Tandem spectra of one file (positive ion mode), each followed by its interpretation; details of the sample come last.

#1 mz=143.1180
over 30%: 86.0964 [C5H12N+]
10 to 30%: 69.0700 [C5H9+]; 75.0553 [C2H7N2O+]; 84.9597; 120.0236; 143.1179 [C7H15N2O+ precursor]
up to 10%: 60.9579; 87.0551; 87.0997; 97.0075; 98.0963; 102.0219; 102.9702; 103.0542; 118.9675; 120.9811; 125.0233; 125.9862
Result: Ion C7H15N2O+, likely [M+H]+ of C7H14N2O; structure open. Class: Carboxylic acids and derivatives. Elutes at 2.3 min.

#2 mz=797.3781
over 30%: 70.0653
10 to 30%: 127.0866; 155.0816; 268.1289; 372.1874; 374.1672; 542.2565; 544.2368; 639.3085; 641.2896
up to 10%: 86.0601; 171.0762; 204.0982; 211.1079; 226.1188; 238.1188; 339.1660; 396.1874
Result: Low-mass fragments fit 171.0762 C7H11N2O3+, 155.0816 C7H11N2O2+, 127.0866 C6H11N2O+, 86.0601 C4H8NO+, 70.0653 C4H8N+. Often a marker: 70.0653 (proline immonium); isomers are possible. Elutes at 2.3 min.

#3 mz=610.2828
over 30%: 70.0652 [C4H8N+]; 127.0865 [C6H11N2O+]; 155.0814 [C7H11N2O2+]; 189.0868 [C7H13N2O4+]; 286.1395 [C12H20N3O5+]
10 to 30%: 86.0600 [C4H8NO+]; 171.0763 [C7H11N2O3+]; 250.1184 [C12H16N3O3+]; 268.1287 [C12H18N3O4+]; 325.1505 [C14H21N4O5+]; 422.2027; 456.2080 [C19H30N5O8+]
up to 10%: 104.0528; 211.1074 [C10H15N2O3+]; 228.0975 [C9H14N3O4+]; 287.1423; 297.1556; 553.2606 [C24H37N6O9+]
Result: Tentatively NCC(=O)N1CCCC1C(=O)N1CC(O)CC1C(=O)NCC(=O)N1CCCC1C(=O)N1CC(O)CC1C(=O)NCC(=O)O or a related isomer (C26H39N7O10, [M+H]+). Elutes at 2.2 min.
Candidates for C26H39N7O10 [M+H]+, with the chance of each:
- NCC(=O)N1CCCC1C(=O)N1CC(O)CC1C(=O)NCC(=O)N1CCCC1C(=O)N1CC(O)CC1C(=O)NCC(=O)O (61%)
- none of these (39%)

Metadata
Organism listed for the study: Mammalia
MS platform: Q Exactive
Extract: 50% methanol
Material: in vitro digested food
Method: LC-MS/MS, Q Exactive, DDA
Title: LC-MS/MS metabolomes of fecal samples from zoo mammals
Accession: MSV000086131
